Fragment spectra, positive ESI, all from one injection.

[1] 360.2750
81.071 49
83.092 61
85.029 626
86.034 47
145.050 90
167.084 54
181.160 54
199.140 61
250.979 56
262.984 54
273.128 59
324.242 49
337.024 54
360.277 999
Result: Best ion formula, uncertain: C19H38NO5+. Class: Fatty Acyls. Elutes at 6.1 min.
Fragment ions: 85.029: C4H5O2+; 145.050: C6H9O4+; 181.160: C12H21O+; 360.277: C19H38NO5+ precursor

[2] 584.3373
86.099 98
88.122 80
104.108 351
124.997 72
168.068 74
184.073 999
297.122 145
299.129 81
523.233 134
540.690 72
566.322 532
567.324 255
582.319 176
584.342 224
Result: A weak lead: PC 22:5, C30H50NO8P, [M+H]+. Elutes at 6.7 min.
Fragment ions: 104.108: C5H14NO+; 184.073: C5H15NO4P+; 299.129: C18H19O4+; 584.342: C30H51NO8P+ precursor

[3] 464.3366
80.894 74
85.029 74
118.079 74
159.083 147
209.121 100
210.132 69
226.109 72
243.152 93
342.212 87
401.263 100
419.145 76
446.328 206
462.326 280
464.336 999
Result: Precursor loses H2O to 446.328. By mass alone: 85.029 C4H5O2+. No confident formula. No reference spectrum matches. Elutes at 6.8 min.

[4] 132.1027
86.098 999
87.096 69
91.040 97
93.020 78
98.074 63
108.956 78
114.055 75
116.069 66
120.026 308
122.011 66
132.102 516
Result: Composition C6H14NO2+; not identified further. A better scan would help confirm this. Elutes at 6.9 min.

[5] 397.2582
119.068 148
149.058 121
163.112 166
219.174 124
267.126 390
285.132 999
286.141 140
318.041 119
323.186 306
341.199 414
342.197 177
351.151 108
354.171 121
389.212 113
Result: Best ion formula, uncertain: C22H37O6+. A better scan would help confirm this. Elutes at 7.0 min.

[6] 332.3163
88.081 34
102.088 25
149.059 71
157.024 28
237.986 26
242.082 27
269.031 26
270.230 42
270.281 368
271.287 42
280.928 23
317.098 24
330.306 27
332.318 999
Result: Best ion formula, uncertain: C19H42NO3+. Elutes at 7.0 min.
Fragment ions: 270.281: C17H36NO+ (loss of C2H6O2); 332.318: C19H42NO3+ precursor

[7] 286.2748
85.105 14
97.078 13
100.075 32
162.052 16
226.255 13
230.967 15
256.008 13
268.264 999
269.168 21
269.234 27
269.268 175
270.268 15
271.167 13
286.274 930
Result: Ion C17H36NO2+, likely [M+H]+ of C17H35NO2; structure open. A better scan would help confirm this. Elutes at 7.1 min.
Fragment ions: 268.264: C17H34NO+ (loss of H2O); 286.274: C17H36NO2+ precursor

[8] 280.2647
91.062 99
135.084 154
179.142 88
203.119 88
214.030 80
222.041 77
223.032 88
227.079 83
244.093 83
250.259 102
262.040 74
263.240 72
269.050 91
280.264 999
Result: Best ion formula, uncertain: C18H34NO+. This spectrum alone may not be enough to confirm it. Elutes at 7.1 min.

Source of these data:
Sample origin: Mus musculus
Mass spectrometer: maXis
Material: placenta
Treatment: Streptococcus with PIC
Data set: CalTech murine model autism study
